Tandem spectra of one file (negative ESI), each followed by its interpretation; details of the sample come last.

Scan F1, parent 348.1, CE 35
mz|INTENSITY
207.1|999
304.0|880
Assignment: [M-H]- of C16H19N3O4S; a weak lead is Ampicillin, CC1(C)SC2C(NC(=O)C(N)c3ccccc3)C(=O)N2C1C(=O)O or something close to it. A better scan would help confirm this. (p = 0.56). Retention 11.8 min.
Ranked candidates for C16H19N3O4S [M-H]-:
  Ampicillin, CC1(C)SC2C(NC(=O)C(N)c3ccccc3)C(=O)N2C1C(=O)O (56%)
  CC1(C)SC2CN(NC(=O)Cc3ccccc3)C(=O)N2C1C(=O)O (6%)
  Penicillin T, CC1(C)SC2C(NC(=O)Cc3ccc(N)cc3)C(=O)N2C1C(=O)O (6%)
  cephradine, CC1=C(C(=O)O)N2C(=O)C(NC(=O)C(N)C3=CCC=CC3)C2SC1 (4%)
  something else (28%)

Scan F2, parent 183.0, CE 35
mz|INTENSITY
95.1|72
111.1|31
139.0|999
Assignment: Tentative composition C7H3O6-. A better scan would help confirm this. Retention 11.9 min.

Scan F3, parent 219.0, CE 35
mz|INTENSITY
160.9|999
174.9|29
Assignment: Tentative composition C8H5Cl2O3-. A better scan would help confirm this. Retention 11.9 min.

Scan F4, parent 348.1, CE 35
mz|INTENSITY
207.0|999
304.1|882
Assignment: [M-H]- of C16H19N3O4S; a weak lead is Ampicillin, CC1(C)SC2C(NC(=O)C(N)c3ccccc3)C(=O)N2C1C(=O)O or something close to it. A better scan would help confirm this. (p = 0.56). Retention 11.7 min.
Ranked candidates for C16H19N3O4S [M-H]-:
  Ampicillin, CC1(C)SC2C(NC(=O)C(N)c3ccccc3)C(=O)N2C1C(=O)O (56%)
  CC1(C)SC2CN(NC(=O)Cc3ccccc3)C(=O)N2C1C(=O)O (6%)
  Penicillin T, CC1(C)SC2C(NC(=O)Cc3ccc(N)cc3)C(=O)N2C1C(=O)O (6%)
  cephradine, CC1=C(C(=O)O)N2C(=O)C(NC(=O)C(N)C3=CCC=CC3)C2SC1 (4%)
  something else (28%)

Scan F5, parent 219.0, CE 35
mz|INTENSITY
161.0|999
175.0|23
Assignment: Tentative composition C8H5Cl2O3-. A better scan would help confirm this. Retention 11.8 min.

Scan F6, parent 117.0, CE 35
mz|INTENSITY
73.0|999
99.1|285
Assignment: Composition C4H5O4-; not identified further. A better scan would help confirm this. Retention 11.8 min.

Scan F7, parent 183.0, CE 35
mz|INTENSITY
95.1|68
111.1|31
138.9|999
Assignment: Tentative composition C7H3O6-. A better scan would help confirm this. Retention 11.9 min.

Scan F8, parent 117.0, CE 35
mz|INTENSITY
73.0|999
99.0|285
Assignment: Composition C4H5O4-; not identified further. A better scan would help confirm this. Retention 11.9 min.

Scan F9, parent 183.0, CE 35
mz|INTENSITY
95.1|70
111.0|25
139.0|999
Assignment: Tentative composition C7H3O6-. A better scan would help confirm this. (p = 0.76). Retention 11.9 min.
Ranked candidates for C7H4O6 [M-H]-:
  Chelidonic acid, O=C(O)c1cc(=O)cc(C(=O)O)o1 (19%)
  something else (81%)

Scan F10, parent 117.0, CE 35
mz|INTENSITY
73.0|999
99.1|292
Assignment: Tentative composition C4H5O4-. A better scan would help confirm this. Retention 11.9 min.

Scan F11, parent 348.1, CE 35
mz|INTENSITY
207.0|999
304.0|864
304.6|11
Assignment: [M-H]- of C16H19N3O4S; a weak lead is Ampicillin, CC1(C)SC2C(NC(=O)C(N)c3ccccc3)C(=O)N2C1C(=O)O or something close to it. A better scan would help confirm this. (p = 0.56). Retention 11.8 min.
Ranked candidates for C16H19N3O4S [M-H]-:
  Ampicillin, CC1(C)SC2C(NC(=O)C(N)c3ccccc3)C(=O)N2C1C(=O)O (56%)
  CC1(C)SC2CN(NC(=O)Cc3ccccc3)C(=O)N2C1C(=O)O (6%)
  Penicillin T, CC1(C)SC2C(NC(=O)Cc3ccc(N)cc3)C(=O)N2C1C(=O)O (6%)
  cephradine, CC1=C(C(=O)O)N2C(=O)C(NC(=O)C(N)C3=CCC=CC3)C2SC1 (4%)
  something else (28%)

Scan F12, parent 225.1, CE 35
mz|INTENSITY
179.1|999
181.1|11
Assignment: Tentative composition C7H13O8-. Another ion of the same compound would help confirm this. Retention 11.9 min.

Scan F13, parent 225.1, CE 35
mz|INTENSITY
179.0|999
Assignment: Tentative composition C7H13O8-. A better scan would help confirm this. Retention 11.8 min.

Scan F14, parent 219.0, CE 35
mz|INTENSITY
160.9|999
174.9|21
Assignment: Tentative composition C8H5Cl2O3-. Retention 11.8 min.

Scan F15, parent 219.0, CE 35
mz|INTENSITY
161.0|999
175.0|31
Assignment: Composition C8H5Cl2O3-; not identified further. A better scan would help confirm this. Retention 12.0 min.

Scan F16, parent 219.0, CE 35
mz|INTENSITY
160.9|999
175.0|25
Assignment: Tentative composition C8H5Cl2O3-. A better scan would help confirm this. Retention 11.9 min.

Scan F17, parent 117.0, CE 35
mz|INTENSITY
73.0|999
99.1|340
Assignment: Tentative composition C4H5O4-. A better scan would help confirm this. Retention 11.8 min.

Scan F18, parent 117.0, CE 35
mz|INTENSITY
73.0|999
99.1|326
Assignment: Composition C4H5O4-; not identified further. A better scan would help confirm this. Retention 11.8 min.

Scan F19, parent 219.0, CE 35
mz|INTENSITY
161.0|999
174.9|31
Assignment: Tentative composition C8H5Cl2O3-. Retention 11.9 min.

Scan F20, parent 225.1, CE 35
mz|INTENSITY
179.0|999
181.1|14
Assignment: Tentative composition C7H13O8-. A better scan would help confirm this. Retention 11.8 min.

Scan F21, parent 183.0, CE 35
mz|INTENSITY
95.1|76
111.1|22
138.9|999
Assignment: Tentative composition C7H3O6-. A better scan would help confirm this. Retention 12.0 min.

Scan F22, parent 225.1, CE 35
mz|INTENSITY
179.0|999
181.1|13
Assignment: Tentative composition C7H13O8-. Another ion of the same compound would help confirm this. Retention 11.9 min.

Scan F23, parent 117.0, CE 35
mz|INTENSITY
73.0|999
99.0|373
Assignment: Tentative composition C4H5O4-. A better scan would help confirm this. Retention 11.8 min.

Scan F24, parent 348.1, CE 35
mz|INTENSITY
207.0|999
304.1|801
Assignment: [M-H]- of C16H19N3O4S; a weak lead is Ampicillin, CC1(C)SC2C(NC(=O)C(N)c3ccccc3)C(=O)N2C1C(=O)O or something close to it. A better scan would help confirm this. (p = 0.56). Retention 11.8 min.
Ranked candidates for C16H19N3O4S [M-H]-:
  Ampicillin, CC1(C)SC2C(NC(=O)C(N)c3ccccc3)C(=O)N2C1C(=O)O (56%)
  CC1(C)SC2CN(NC(=O)Cc3ccccc3)C(=O)N2C1C(=O)O (6%)
  Penicillin T, CC1(C)SC2C(NC(=O)Cc3ccc(N)cc3)C(=O)N2C1C(=O)O (6%)
  cephradine, CC1=C(C(=O)O)N2C(=O)C(NC(=O)C(N)C3=CCC=CC3)C2SC1 (4%)
  something else (28%)

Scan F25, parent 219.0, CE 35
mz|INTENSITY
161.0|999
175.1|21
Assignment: Tentatively 2,4-Dichlorophenoxyacetic acid, O=C(O)COc1ccc(Cl)cc1Cl (C8H6Cl2O3, [M-H]-). Class: Benzene and substituted derivatives. (p = 0.56). Retention 12.0 min.
Ranked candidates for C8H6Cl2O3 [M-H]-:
  2,4-Dichlorophenoxyacetic acid, O=C(O)COc1ccc(Cl)cc1Cl (56%)
  something else (44%)

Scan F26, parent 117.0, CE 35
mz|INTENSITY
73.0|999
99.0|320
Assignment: Tentative composition C4H5O4-. A better scan would help confirm this. Retention 11.9 min.

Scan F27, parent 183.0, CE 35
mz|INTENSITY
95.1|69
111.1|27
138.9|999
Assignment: Tentative composition C7H3O6-. A better scan would help confirm this. Retention 11.9 min.

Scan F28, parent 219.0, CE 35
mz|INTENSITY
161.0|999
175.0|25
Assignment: Tentative composition C8H5Cl2O3-. Retention 11.8 min.

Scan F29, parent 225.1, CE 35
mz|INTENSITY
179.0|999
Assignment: Tentative composition C7H13O8-. A better scan would help confirm this. Retention 11.9 min.

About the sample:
Listed for the study as a whole: Jatropha curcas, blank sample
Instrument: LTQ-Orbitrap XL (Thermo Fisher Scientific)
This injection: isolate: KDRI2022_SE15_JC0001; organism: Jatropha curcas; dev stage: stage 1 (female flower-buds); tissue: fruit
Study: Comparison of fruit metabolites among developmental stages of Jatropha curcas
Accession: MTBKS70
